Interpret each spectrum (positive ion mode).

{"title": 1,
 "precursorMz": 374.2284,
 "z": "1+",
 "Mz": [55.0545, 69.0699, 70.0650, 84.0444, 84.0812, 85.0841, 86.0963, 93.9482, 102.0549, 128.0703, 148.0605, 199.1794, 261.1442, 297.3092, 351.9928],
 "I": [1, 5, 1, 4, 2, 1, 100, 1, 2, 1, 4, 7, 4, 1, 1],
 "label": ["", "C5H9+", "", "", "", "", "C5H12N+", "", "", "", "C5H10NO4+", "C11H23N2O+", "C11H21N2O5+", "", ""]}
Annotation: [M+H]+ of C17H31N3O6; a weak lead is Ile-Ile-Glu, CCC(C)C(N)C(=O)NC(C(=O)NC(CCC(=O)O)C(=O)O)C(C)CC or something close to it. RT 6.0 min. Energy setting: 50.
Chance of each structure for C17H31N3O6 [M+H]+: Ile-Ile-Glu, CCC(C)C(N)C(=O)NC(C(=O)NC(CCC(=O)O)C(=O)O)C(C)CC, p=16%; Leu-Leu-Glu, CC(C)CC(N)C(=O)NC(CC(C)C)C(=O)NC(CCC(=O)O)C(=O)O, p=10%; Ile-Leu-Glu, CCC(C)C(N)C(=O)NC(CC(C)C)C(=O)NC(CCC(=O)O)C(=O)O, p=7%; Leu-Ile-Glu, CCC(C)C(NC(=O)C(N)CC(C)C)C(=O)NC(CCC(=O)O)C(=O)O, p=5%; other, p=62%

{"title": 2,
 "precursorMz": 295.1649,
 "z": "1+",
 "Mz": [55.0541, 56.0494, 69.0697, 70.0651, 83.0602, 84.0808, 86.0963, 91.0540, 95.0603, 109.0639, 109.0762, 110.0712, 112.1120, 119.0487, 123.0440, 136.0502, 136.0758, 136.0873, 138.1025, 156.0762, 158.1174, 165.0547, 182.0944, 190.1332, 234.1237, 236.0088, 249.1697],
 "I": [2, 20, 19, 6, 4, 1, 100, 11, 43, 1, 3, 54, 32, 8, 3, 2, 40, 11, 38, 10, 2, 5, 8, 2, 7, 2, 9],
 "label": ["", "C3H6N+", "C5H9+", "C4H8N+", "", "", "C5H12N+", "C7H7+", "C5H7N2+", "", "", "", "C7H14N+", "C8H7O+", "", "", "C8H10NO+", "C9H12O+•", "", "", "", "C9H9O3+", "", "", "", "", ""]}
Annotation: [M+H]+ of C15H22N2O4; probably H-Leu-Tyr-OH, CC(C)CC(N)C(=O)NC(Cc1ccc(O)cc1)C(=O)O or a near isomer. Likely class: Carboxylic acids and derivatives. RT 6.0 min. Energy setting: 50.
Chance of each structure for C15H22N2O4 [M+H]+: H-Leu-Tyr-OH, CC(C)CC(N)C(=O)NC(Cc1ccc(O)cc1)C(=O)O, p=29%; Ile-Tyr, CCC(C)C(N)C(=O)NC(Cc1ccc(O)cc1)C(=O)O, p=14%; other, p=57%

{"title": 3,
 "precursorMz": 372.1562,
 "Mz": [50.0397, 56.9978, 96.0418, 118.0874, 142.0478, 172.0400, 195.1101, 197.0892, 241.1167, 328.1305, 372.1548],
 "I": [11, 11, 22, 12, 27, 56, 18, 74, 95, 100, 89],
 "label": ["", "C2HO2+", "C3H7NNaO+", "", "C4H9NNaO3+", "", "C8H16N2NaO2+", "C7H14N2NaO3+", "C9H18N2NaO4+", "C12H23N3NaO4S+ loss of C2H4O", "C14H27N3NaO5S+ precursor"]}
Annotation: [M+Na]+ of C14H27N3O5S; a weak lead is Thr-Val-Met, CSCCC(NC(=O)C(NC(=O)C(N)C(C)O)C(C)C)C(=O)O or something close to it. RT 5.9 min. Energy setting: 50.
Chance of each structure for C14H27N3O5S [M+Na]+: Thr-Val-Met, CSCCC(NC(=O)C(NC(=O)C(N)C(C)O)C(C)C)C(=O)O, p=58%; other, p=42%

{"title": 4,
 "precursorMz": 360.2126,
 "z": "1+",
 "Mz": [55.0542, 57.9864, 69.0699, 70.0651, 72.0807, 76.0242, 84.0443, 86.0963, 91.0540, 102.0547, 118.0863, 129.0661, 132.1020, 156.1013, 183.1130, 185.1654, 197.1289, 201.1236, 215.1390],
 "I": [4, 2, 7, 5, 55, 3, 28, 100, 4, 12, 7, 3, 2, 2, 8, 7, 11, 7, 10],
 "label": ["", "", "C5H9+", "C4H8N+", "C4H10N+", "", "C4H6NO+", "C5H12N+", "C7H7+", "C4H8NO2+", "C5H12NO2+", "", "", "", "C9H15N2O2+", "C10H21N2O+", "C10H17N2O2+", "C9H17N2O3+", "C10H19N2O3+"]}
Annotation: [M+H]+ of C16H29N3O6; a weak lead is Glu-Val-Leu, CC(C)CC(NC(=O)C(NC(=O)C(N)CCC(=O)O)C(C)C)C(=O)O or something close to it. RT 6.0 min. Energy setting: 50.
Chance of each structure for C16H29N3O6 [M+H]+: Glu-Val-Ile, CCC(C)C(NC(=O)C(NC(=O)C(N)CCC(=O)O)C(C)C)C(=O)O, p=30%; Glu-Val-Leu, CC(C)CC(NC(=O)C(NC(=O)C(N)CCC(=O)O)C(C)C)C(=O)O, p=10%; other, p=60%

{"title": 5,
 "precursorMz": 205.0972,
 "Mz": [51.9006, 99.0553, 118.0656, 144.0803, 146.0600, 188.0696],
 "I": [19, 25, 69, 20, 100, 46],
 "label": ["", "C4H7N2O+", "C8H8N+ loss of C3H5NO2", "C10H10N+ loss of CH3NO2", "C9H8NO+ loss of C2H5NO", "C11H10NO2+ loss of NH3"]}
Annotation: [M+H]+ of C11H12N2O2, probably Tryptophan, NC(Cc1c[nH]c2ccccc12)C(=O)O. RT 6.0 min. Energy setting: 50.
Chance of each structure for C11H12N2O2 [M+H]+: Tryptophan, NC(Cc1c[nH]c2ccccc12)C(=O)O, p=78%; other, p=22%

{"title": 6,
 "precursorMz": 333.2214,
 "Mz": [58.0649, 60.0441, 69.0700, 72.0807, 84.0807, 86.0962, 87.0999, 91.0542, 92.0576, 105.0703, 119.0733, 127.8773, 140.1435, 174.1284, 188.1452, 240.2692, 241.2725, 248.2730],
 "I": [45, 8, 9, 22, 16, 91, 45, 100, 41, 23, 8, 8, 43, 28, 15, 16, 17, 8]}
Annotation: Likely formula C15H29N3O5 ([M+H]+, ion C15H30N3O5+). What was isolated is the M+1 isotope of that ion. RT 5.9 min. Energy setting: 50.

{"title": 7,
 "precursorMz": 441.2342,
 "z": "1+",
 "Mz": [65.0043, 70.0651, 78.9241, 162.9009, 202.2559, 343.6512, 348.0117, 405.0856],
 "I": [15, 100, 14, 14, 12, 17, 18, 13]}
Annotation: The ion is C20H33N4O7+. This scan alone may not settle the call. Much of the strong signal is not assigned to this ion. RT 5.9 min. Energy setting: 50.

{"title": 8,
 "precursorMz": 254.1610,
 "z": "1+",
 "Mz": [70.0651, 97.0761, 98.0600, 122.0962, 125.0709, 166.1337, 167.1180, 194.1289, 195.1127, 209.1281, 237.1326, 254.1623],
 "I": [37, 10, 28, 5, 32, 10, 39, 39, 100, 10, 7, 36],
 "label": ["C4H8N+", "C5H9N2+", "C5H8NO+", "C8H12N+", "C6H9N2O+", "C9H16N3+ loss of C2H4N2O2", "C9H15N2O+ loss of C2H5N3O", "C10H16N3O+ loss of CH4N2O", "C10H15N2O2+ loss of CH5N3", "", "", "C11H20N5O2+ precursor"]}
Annotation: [M+H]+ of C11H19N5O2; a weak lead is Verpacamide A, NC(N)=NCCCC1NC(=O)C2CCCN2C1=O or something close to it. RT 5.9 min. Energy setting: 50.
Chance of each structure for C11H19N5O2 [M+H]+: Verpacamide A, NC(N)=NCCCC1NC(=O)C2CCCN2C1=O, p=58%; other, p=42%

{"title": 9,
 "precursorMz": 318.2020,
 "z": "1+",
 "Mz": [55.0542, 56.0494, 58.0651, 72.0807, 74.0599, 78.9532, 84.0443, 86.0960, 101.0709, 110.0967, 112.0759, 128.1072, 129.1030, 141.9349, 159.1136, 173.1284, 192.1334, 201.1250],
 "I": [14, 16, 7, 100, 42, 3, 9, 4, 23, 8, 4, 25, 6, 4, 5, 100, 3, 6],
 "label": ["C4H7+", "C3H6N+", "C3H8N+", "C4H10N+", "C3H8NO+", "", "C4H6NO+", "C5H12N+", "C4H9N2O+", "C7H12N+", "C6H10NO+", "C7H14NO+", "C6H13N2O+", "", "C7H15N2O2+", "C8H17N2O2+", "", ""]}
Annotation: [M+H]+ of C14H27N3O5; a weak lead is Thr-Val-Val, CC(C)C(NC(=O)C(NC(=O)C(N)C(C)O)C(C)C)C(=O)O or something close to it. Likely class: Polypeptides. RT 5.9 min. Energy setting: 50.
Chance of each structure for C14H27N3O5 [M+H]+: Thr-Val-Val, CC(C)C(NC(=O)C(NC(=O)C(N)C(C)O)C(C)C)C(=O)O, p=59%; other, p=41%

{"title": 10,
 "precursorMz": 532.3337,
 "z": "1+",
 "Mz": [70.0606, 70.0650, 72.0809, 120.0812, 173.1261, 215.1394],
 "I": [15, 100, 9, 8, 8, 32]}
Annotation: Low-mass fragments fit 72.0809 C4H10N+, 70.0650 C4H8N+. Possible markers: 70.0650 (proline immonium). No formula scored well. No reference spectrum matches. RT 5.9 min. Energy setting: 50.

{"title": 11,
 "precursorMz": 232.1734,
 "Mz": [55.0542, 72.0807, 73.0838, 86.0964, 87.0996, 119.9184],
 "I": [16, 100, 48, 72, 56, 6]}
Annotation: [M+H]+ of C11H22N2O3; a weak lead is ValylIsoleucine, CCC(C)C(NC(=O)C(N)C(C)C)C(=O)O or something close to it. Likely class: Carboxylic acids and derivatives. What was isolated is the M+1 isotope of that ion. RT 5.9 min. Energy setting: 50.

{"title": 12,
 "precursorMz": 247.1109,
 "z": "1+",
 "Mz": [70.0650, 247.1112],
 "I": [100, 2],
 "label": ["C4H8N+", "C10H19N2O3S+ precursor"]}
Annotation: [M+H]+ of C10H18N2O3S; a weak lead is Methionylproline, CSCCC(N)C(=O)N1CCCC1C(=O)O or something close to it. Likely class: Carboxylic acids and derivatives. This scan alone may not settle the call. RT 5.9 min. Energy setting: 50.
Chance of each structure for C10H18N2O3S [M+H]+: Methionylproline, CSCCC(N)C(=O)N1CCCC1C(=O)O, p=68%; Prolyl-Methionine, CSCCC(NC(=O)C1CCCN1)C(=O)O, p=4%; other, p=28%

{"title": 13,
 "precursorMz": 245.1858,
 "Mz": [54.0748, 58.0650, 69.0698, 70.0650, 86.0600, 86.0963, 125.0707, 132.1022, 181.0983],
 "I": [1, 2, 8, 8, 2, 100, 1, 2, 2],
 "label": ["", "", "C5H9+", "C4H8N+", "", "C5H12N+", "", "", ""]}
Annotation: [M+H]+ of C12H24N2O3; a weak lead is H-Leu-Ile-OH, CCC(C)C(NC(=O)C(N)CC(C)C)C(=O)O or something close to it. RT 5.9 min. Energy setting: 50.

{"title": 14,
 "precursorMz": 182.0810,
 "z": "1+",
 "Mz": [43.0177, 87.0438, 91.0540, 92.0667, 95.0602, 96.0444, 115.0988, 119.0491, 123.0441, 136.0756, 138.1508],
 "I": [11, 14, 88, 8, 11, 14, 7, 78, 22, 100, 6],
 "label": ["C2H3O+", "C4H7O2+ loss of C5H5NO", "C7H7+ benzyl/tropylium", "", "", "C5H6NO+ loss of C4H6O2", "", "C8H7O+ loss of CH5NO2", "C7H7O2+ loss of C2H5NO", "C8H10NO+ tyrosine immonium", ""]}
Annotation: [M+H]+ of C9H11NO3, probably Tyrosine, NC(Cc1ccc(O)cc1)C(=O)O. RT 6.0 min. Energy setting: 50.
Chance of each structure for C9H11NO3 [M+H]+: Tyrosine, NC(Cc1ccc(O)cc1)C(=O)O, p=88%; other, p=12%

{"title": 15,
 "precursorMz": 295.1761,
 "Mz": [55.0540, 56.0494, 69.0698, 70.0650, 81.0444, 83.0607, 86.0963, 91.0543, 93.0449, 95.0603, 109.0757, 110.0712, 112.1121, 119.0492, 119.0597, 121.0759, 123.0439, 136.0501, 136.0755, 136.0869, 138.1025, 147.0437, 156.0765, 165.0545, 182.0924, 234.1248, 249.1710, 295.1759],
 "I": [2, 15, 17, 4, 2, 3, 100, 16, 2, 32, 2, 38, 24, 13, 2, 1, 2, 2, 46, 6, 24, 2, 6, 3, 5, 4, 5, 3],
 "label": ["", "C3H6N+", "C5H9+", "", "", "", "C5H12N+", "C7H7+", "", "C5H7N2+", "", "C5H8N3+", "C7H14N+", "C8H7O+", "", "", "", "", "C8H10NO+", "C7H10N3+", "C7H12N3+", "", "C6H10N3O2+", "", "C8H12N3O2+", "", "C13H21N4O+ loss of CH2O2", "C14H23N4O3+ precursor"]}
Annotation: Likely formula C14H22N4O3 ([M+H]+, ion C14H23N4O3+). This scan alone may not settle the call. The spectrum may be mixed. RT 6.0 min. Energy setting: 50.

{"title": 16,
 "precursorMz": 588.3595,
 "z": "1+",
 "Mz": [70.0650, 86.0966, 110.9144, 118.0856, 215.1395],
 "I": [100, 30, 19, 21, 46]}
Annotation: Low-mass fragments fit 86.0966 C5H12N+, 70.0650 C4H8N+. Possible markers: 86.0966 (leucine or isoleucine immonium), 70.0650 (proline immonium). No formula scored well. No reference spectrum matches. RT 5.9 min. Energy setting: 50.

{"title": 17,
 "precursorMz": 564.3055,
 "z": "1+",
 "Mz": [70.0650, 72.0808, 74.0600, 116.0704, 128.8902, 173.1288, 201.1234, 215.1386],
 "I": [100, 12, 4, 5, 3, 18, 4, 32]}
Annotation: Low-mass fragments fit 173.1288 C8H17N2O2+, 72.0808 C4H10N+, 70.0650 C4H8N+. Possible markers: 70.0650 (proline immonium). Formula candidates: C32H42N3O6+, score 0.12. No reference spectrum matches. RT 5.9 min. Energy setting: 50.

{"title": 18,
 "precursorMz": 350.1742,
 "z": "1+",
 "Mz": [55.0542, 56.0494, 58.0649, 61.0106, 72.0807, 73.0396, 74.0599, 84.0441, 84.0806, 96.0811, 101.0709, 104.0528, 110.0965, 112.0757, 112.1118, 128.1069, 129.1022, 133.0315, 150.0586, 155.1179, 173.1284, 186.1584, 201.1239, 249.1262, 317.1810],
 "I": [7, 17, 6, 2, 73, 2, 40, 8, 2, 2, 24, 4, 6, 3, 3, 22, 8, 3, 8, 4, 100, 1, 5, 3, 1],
 "label": ["C4H7+", "C3H6N+", "C3H8N+", "", "C4H10N+", "", "C3H8NO+", "C4H6NO+", "", "", "C4H9N2O+", "C4H10NS+", "C7H12N+", "", "", "C7H14NO+", "C6H13N2O+", "", "C5H12NO2S+", "", "C8H17N2O2+", "", "C9H17N2O3+", "", ""]}
Annotation: [M+H]+ of C14H27N3O5S; a weak lead is Thr-Val-Met, CSCCC(NC(=O)C(NC(=O)C(N)C(C)O)C(C)C)C(=O)O or something close to it. Likely class: Carboxylic acids and derivatives. RT 5.9 min. Energy setting: 50.
Chance of each structure for C14H27N3O5S [M+H]+: Thr-Val-Met, CSCCC(NC(=O)C(NC(=O)C(N)C(C)O)C(C)C)C(=O)O, p=68%; Val-Thr-Met, CSCCC(NC(=O)C(NC(=O)C(N)C(C)C)C(C)O)C(=O)O, p=5%; other, p=27%

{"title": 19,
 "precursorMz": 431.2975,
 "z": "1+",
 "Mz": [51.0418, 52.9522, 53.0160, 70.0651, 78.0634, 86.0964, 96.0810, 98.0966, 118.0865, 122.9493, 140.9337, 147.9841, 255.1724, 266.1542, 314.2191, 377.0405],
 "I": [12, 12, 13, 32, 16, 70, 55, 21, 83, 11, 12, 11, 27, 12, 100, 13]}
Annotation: Low-mass fragments fit 118.0865 C5H12NO2+, 98.0966 C6H12N+, 96.0810 C6H10N+, 86.0964 C5H12N+, 70.0651 C4H8N+. Possible markers: 86.0964 (leucine or isoleucine immonium), 70.0651 (proline immonium). No formula scored well. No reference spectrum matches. RT 5.9 min. Energy setting: 50.

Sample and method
Source: Escherichia coli
Acquired on: Thermo Orbitrap Exploris 240
Strain: clinical isolate
Time: 2 h
Dose: 4x MIC
Material: culture supernatant
Project: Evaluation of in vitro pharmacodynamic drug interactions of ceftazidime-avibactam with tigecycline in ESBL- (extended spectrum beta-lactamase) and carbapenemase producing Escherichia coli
